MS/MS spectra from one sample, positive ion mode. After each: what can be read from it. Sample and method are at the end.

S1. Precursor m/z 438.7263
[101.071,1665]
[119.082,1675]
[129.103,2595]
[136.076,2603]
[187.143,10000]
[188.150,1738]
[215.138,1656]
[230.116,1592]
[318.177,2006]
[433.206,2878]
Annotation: Small ions: 136.076 C8H10NO+, 129.103 C6H13N2O+, 101.071 C4H9N2O+. Formula: undetermined. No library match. Observed at 72 s.

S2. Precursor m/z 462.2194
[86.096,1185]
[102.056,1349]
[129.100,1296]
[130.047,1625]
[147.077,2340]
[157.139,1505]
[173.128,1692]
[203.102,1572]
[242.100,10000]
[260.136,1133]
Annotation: Small ions: 102.056 C4H8NO2+, 86.096 C5H12N+. Formula: undetermined. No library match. Observed at 83 s.

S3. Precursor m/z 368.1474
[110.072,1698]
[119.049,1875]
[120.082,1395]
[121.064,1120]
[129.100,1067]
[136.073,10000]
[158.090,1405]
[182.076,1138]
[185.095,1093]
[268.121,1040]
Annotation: Formula: undetermined. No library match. Observed at 78 s.

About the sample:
Source: Mus musculus
Mass spectrometer: maXis
Preparation in this study: Frozen tissue extracted with methanol-water (7:3), sulfadimethoxine internal standard; reverse phase C18 LC, ESI positive, maXis Impact HD QTOF.
Method: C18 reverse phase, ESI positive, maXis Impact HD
Health: healthy
Treatment: gavage of phenylalanocholic, leucocholic and tyrosocholic acid mix
Material: duodenum
Background: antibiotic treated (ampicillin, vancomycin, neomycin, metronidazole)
Extract: methanol-water (7:3)
Title: Antibiotic Mice All Tissue
MassIVE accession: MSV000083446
